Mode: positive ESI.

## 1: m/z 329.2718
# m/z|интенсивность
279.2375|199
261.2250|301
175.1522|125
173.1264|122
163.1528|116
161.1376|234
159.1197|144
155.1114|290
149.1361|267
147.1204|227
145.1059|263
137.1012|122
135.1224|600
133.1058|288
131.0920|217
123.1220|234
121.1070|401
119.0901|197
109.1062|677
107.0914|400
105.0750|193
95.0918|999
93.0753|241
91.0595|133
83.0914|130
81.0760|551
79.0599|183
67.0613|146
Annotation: Composition C19H37O4+; not identified further. Much of the strong signal is not assigned to this ion. Retention 6.6 min.

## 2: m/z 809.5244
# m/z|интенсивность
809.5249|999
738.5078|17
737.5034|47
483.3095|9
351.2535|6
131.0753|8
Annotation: Best ion formula, uncertain: C39H78NaO15+. This ion alone may not settle the call. Confidence 0.73. Retention 6.6 min.

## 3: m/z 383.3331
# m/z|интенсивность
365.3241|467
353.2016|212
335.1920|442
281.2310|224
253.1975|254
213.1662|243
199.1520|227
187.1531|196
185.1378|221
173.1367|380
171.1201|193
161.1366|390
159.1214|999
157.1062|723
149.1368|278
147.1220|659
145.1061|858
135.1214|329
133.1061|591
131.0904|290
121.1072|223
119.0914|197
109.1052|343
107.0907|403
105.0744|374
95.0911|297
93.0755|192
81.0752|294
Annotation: Losses from the precursor: H2O to 365.3241. Composition C27H43O+; not identified further. Much of the strong signal is not assigned to this ion. Retention 6.7 min.

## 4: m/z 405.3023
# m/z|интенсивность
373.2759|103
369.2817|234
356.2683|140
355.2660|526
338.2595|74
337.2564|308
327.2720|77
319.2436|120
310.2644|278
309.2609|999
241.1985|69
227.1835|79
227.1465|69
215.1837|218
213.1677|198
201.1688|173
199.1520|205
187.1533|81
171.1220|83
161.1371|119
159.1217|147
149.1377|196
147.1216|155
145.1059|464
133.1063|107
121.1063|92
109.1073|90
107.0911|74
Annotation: Losses from the precursor: CH4O to 373.2759, 2 H2O to 369.2817. Composition C25H41O4+; not identified further. A better scan would help confirm this. Retention 6.7 min.

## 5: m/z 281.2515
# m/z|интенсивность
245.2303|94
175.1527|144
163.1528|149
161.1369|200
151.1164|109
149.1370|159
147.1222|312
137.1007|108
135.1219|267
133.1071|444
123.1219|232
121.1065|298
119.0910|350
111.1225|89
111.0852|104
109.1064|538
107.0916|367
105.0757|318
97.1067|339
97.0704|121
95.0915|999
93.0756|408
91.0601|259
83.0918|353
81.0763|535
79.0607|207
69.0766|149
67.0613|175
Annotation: Composition C18H33O2+; not identified further. Much of the strong signal is not assigned to this ion. Retention 6.8 min.

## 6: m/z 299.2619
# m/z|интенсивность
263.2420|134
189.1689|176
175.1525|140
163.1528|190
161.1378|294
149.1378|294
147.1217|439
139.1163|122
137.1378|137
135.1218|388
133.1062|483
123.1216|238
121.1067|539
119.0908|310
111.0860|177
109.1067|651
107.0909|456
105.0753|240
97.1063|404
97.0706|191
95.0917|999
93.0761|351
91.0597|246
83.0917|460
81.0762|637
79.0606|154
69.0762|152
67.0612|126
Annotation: Losses from the precursor: 2 H2O to 263.2420. Composition C18H35O3+; not identified further. This ion alone may not settle the call. Much of the strong signal is not assigned to this ion. Retention 6.8 min.

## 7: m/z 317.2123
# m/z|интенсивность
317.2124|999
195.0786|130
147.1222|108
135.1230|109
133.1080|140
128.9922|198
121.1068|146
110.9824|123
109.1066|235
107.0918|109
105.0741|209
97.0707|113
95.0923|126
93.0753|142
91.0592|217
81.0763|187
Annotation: Composition C20H29O3+; not identified further. A better scan would help confirm this. Much of the strong signal is not assigned to this ion. Retention 6.8 min.

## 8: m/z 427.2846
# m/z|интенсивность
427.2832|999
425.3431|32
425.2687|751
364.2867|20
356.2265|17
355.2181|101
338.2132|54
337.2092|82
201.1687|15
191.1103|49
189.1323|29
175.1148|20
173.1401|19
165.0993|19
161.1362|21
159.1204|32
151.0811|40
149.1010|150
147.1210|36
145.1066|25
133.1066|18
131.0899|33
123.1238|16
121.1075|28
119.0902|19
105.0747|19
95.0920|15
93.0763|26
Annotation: Composition C25H40NaO4+; not identified further. This ion alone may not settle the call. Retention 6.8 min.

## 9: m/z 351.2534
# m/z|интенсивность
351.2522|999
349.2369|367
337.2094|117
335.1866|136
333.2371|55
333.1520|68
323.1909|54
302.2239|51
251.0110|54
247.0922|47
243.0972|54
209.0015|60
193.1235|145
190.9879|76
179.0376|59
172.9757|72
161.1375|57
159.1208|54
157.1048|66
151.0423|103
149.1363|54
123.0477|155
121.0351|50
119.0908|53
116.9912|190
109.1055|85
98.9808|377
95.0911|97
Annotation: Best ion formula, uncertain: C19H36NaO4+. Retention 6.8 min.

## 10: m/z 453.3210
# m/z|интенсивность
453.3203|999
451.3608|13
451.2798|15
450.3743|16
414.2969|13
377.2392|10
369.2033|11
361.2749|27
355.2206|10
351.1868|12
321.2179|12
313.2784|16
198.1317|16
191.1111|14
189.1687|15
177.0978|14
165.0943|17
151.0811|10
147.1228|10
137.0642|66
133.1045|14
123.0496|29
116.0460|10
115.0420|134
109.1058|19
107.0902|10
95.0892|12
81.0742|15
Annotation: Composition C24H46NaO6+; not identified further. A better scan would help confirm this. Retention 6.9 min.

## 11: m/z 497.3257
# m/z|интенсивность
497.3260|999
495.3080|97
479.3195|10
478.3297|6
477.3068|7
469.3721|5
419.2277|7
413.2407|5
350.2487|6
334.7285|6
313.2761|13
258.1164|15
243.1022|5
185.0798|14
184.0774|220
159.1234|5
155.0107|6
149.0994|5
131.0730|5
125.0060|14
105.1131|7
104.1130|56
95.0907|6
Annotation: Best ion formula, uncertain: C29H46NaO5+. A better scan would help confirm this. Retention 6.9 min.

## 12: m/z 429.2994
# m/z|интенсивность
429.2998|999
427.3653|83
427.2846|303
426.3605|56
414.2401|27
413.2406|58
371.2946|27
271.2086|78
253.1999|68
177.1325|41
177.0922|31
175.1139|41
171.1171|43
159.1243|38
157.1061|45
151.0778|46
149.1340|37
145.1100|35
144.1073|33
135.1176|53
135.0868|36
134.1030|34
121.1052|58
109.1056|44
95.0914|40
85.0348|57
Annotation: Best ion formula, uncertain: C25H42NaO4+. Retention 7.0 min.

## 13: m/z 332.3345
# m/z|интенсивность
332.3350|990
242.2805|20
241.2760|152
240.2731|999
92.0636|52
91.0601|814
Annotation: Composition C23H42N+; not identified further. A better scan would help confirm this. Much of the strong signal is not assigned to this ion. Retention 7.0 min.

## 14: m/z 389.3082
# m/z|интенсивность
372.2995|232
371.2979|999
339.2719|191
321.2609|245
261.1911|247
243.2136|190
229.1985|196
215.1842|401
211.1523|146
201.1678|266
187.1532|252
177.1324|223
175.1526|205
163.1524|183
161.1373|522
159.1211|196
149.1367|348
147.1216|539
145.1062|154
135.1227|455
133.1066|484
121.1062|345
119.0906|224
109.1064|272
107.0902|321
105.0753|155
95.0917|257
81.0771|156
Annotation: Losses from the precursor: H2O to 371.2979. Composition C25H41O3+; not identified further. Much of the strong signal is not assigned to this ion. Retention 7.0 min.

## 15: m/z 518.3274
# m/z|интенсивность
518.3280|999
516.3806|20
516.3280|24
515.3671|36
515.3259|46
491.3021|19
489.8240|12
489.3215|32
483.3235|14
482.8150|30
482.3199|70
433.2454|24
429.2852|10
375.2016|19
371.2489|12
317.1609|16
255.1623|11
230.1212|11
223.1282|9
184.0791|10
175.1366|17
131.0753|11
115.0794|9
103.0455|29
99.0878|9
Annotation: Best ion formula, uncertain: C26H49NO7P+. A better scan would help confirm this. Retention 7.1 min.

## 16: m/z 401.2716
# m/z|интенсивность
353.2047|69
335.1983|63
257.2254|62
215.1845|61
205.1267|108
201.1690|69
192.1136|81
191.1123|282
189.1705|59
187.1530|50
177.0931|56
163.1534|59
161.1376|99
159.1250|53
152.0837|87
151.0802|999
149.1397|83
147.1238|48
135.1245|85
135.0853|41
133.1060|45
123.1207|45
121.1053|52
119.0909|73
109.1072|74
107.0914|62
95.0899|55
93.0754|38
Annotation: Best ion formula, uncertain: C25H37O4+. Much of the strong signal is not assigned to this ion. Retention 7.2 min.

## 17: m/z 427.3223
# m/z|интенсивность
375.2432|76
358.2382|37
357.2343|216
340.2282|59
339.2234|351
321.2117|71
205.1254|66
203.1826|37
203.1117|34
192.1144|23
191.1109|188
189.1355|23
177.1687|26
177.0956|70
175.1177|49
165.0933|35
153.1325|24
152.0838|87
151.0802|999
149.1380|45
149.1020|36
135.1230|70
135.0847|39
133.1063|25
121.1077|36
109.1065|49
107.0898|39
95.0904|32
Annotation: Ion C28H43O3+, likely [M+H]+ of C28H42O3; structure open. Much of the strong signal is not assigned to this ion. Retention 7.2 min.

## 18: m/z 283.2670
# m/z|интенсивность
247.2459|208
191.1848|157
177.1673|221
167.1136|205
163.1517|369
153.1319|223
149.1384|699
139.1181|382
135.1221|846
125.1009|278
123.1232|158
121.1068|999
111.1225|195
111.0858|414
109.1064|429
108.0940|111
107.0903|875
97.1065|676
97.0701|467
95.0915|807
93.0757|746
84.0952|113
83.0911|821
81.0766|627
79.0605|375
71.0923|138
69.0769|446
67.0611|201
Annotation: Losses from the precursor: 2 H2O to 247.2459. Formula: undetermined. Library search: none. Retention 7.2 min.

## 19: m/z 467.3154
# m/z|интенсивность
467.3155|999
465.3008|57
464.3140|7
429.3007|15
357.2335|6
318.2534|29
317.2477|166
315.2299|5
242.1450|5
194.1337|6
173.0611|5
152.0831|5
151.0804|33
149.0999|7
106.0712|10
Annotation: Best ion formula, uncertain: C28H44NaO4+. A better scan would help confirm this. Confidence 0.79. Retention 7.2 min.

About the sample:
Source: Mus musculus
Instrument: impact
Run details: time: day 28 post-infection; infection phase: post; latitude and longitude as deposited: 32.84 N, 117.26 W; treatment: uninfected control; material: feces; health: healthy; extract: 50% methanol; method: LC-MS C18 positive ESI, maXis Impact
Tags: Chagas, fecal, Trypanosoma cruzi
